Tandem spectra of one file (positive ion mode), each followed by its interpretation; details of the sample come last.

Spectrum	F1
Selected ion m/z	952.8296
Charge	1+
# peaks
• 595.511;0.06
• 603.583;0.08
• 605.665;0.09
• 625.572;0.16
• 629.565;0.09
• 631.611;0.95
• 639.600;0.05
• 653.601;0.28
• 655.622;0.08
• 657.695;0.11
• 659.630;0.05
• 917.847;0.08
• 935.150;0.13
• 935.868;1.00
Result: Best ion formula, uncertain: C61H110NO6+. Retention 28.3 min.

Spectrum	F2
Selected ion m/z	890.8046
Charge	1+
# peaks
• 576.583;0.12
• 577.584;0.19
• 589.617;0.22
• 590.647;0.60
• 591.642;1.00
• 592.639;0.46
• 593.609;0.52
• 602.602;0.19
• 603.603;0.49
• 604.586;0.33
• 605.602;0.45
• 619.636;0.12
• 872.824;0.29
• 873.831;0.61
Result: Best ion formula, uncertain: C56H106NO6+. What was isolated is the M+2 isotope of that ion. Retention 28.3 min.

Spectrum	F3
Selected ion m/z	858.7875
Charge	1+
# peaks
• 95.085;0.35 (C7H11+)
• 109.100;0.27 (C8H13+)
• 111.117;0.24 (C8H15+)
• 165.090;1.00 (C10H13O2+)
• 175.075;0.23 (C11H11O2+)
• 179.106;0.35 (C11H15O2+)
• 409.881;0.19
• 441.370;0.32 (C30H49O2+)
• 442.371;0.31
• 468.387;0.22
• 634.488;0.19
• 731.605;0.21
• 840.718;0.26
• 840.833;0.25
Result: Best ion formula, uncertain: C55H104NO5+. This scan alone may not settle the call. Estimated probability 0.79. Retention 28.3 min.
Structure candidates for C55H103NO5 [M+H]+, most likely first: CCCCCC=CCCCCCCCC(=O)OCCCCC=CCCCCCCC(=O)NC(CO)C(O)C=CCCCCCCCCCCCCCCCCCCCCCC, p=3% | CCCCCC=CCCCCCCCC(=O)OCCCCCCCCCCCCCC=CCCCCCCCCCC(=O)NC(CO)C(O)C=CCCCCCCCCCC, p=3% | CCCCCC=CCCCCCCCC(=O)OCCCCCCCCCCCC=CCCCCCCCCCC(=O)NC(CO)C(O)C=CCCCCCCCCCCCC, p=3% | CCCCCC=CCCCCCCCC(=O)OCCCCCCCCCCCCCCC=CCCCCCCCCCC(=O)NC(CO)C(O)C=CCCCCCCCCC, p=3% | something else, p=88%

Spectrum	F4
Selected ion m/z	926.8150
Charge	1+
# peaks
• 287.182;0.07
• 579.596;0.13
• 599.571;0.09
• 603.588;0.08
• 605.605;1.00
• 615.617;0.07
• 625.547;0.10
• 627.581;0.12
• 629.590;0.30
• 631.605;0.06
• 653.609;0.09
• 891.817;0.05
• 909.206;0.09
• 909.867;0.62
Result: Best ion formula, uncertain: C59H108NO6+. Retention 28.3 min.

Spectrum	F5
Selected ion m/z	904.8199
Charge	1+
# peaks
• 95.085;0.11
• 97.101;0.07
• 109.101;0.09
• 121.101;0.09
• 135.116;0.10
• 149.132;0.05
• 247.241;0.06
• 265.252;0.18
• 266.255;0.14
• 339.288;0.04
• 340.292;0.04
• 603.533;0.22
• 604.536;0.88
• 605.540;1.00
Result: Composition C57H108NO6+; not identified further. What was isolated is the M+2 isotope of that ion. Retention 28.4 min.

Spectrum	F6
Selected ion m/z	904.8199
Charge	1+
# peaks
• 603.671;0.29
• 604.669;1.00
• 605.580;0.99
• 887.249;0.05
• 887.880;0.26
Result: Best ion formula, uncertain: C57H108NO6+. What was isolated is the M+2 isotope of that ion. Retention 28.4 min.

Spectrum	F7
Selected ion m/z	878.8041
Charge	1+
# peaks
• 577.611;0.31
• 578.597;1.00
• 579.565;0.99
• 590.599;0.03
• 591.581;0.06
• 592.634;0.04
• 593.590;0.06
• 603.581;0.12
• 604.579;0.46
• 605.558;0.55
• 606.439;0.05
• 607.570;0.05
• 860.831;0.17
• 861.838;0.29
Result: Composition C55H106NO6+; not identified further. What was isolated is the M+2 isotope of that ion. Retention 28.4 min.

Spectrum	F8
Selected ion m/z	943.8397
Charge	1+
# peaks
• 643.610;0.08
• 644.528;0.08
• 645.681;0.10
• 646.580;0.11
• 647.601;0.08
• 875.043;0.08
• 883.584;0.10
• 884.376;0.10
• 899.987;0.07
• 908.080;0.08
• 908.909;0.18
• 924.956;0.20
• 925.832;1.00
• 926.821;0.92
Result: Best ion formula, uncertain: C59H111N2O6+. Another ion of the same compound would help confirm this. Retention 28.4 min.

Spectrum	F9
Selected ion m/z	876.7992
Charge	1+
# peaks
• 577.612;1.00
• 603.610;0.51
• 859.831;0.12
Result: Composition C55H106NO6+; not identified further. Class: Glycerolipids. This scan alone may not settle the call. Estimated probability 0.96. Retention 28.4 min.

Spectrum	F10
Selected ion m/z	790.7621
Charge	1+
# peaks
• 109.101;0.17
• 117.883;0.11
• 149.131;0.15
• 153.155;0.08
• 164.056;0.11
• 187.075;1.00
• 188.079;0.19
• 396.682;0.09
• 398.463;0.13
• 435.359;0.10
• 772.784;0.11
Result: Best ion formula, uncertain: C51H100NO4+. This scan alone may not settle the call. Retention 28.5 min.

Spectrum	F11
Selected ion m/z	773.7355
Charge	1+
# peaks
• 95.085;0.88 (C7H11+)
• 97.101;1.00 (C7H13+)
• 107.085;0.09 (C8H11+)
• 109.101;0.81 (C8H13+)
• 111.116;0.67 (C8H15+)
• 121.101;0.18 (C9H13+)
• 123.116;0.51 (C9H15+)
• 125.132;0.14 (C9H17+)
• 135.116;0.22 (C10H15+)
• 137.132;0.33 (C10H17+)
• 149.132;0.17 (C11H17+)
• 151.148;0.16 (C11H19+)
• 405.350;0.12 (C30H45+)
• 773.747;0.44
Result: Best ion formula, uncertain: C51H97O4+. Estimated probability 0.68. Retention 28.5 min.

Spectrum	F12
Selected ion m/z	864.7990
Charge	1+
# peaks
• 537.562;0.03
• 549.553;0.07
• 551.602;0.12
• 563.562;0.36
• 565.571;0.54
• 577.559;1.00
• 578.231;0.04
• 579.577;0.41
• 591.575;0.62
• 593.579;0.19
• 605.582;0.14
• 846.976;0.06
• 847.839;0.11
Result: Best ion formula, uncertain: C54H106NO6+. Retention 28.5 min.

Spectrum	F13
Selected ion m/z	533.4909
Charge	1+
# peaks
• 95.085;0.22 (C7H11+)
• 97.101;1.00 (C7H13+)
• 109.101;0.19 (C8H13+)
• 111.116;0.45 (C8H15+)
• 121.101;0.11 (C9H13+)
• 123.116;0.12 (C9H15+)
• 125.132;0.08 (C9H17+)
• 135.116;0.12 (C10H15+)
• 137.132;0.06 (C10H17+)
• 149.132;0.06 (C11H17+)
• 219.210;0.05 (C16H27+)
• 237.221;0.07 (C16H29O+)
• 295.262;0.06 (C19H35O2+)
• 533.491;0.30 (precursor)
Result: Best ion formula, uncertain: C35H65O3+. Estimated probability 0.71. Retention 28.5 min.

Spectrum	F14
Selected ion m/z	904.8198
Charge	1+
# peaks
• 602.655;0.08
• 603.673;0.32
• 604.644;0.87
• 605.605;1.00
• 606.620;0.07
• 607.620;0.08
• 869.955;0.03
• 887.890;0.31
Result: Best ion formula, uncertain: C57H108NO6+. What was isolated is the M+2 isotope of that ion. Retention 28.5 min.

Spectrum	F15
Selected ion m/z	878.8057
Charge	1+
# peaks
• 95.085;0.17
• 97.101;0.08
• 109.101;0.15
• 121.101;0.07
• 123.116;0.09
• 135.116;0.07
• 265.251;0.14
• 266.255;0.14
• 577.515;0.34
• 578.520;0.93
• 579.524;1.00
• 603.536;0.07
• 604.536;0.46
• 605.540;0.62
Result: Best ion formula, uncertain: C55H106NO6+. What was isolated is the M+2 isotope of that ion. Retention 28.5 min.

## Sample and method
Source given for the study: soil microbial community
MS platform: LTQ Orbitrap Velos Pro
Study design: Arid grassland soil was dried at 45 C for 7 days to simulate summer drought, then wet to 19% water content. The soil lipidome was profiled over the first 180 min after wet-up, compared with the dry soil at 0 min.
Run details: time: 0 min after wet-up; treatment: dry soil, no rewetting; material: arid grassland soil; method: LC-MS/MS positive mode, reversed-phase lipidomics
Dataset: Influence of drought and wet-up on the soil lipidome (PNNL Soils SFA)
Keywords: soil lipidomics, drought, wet-up
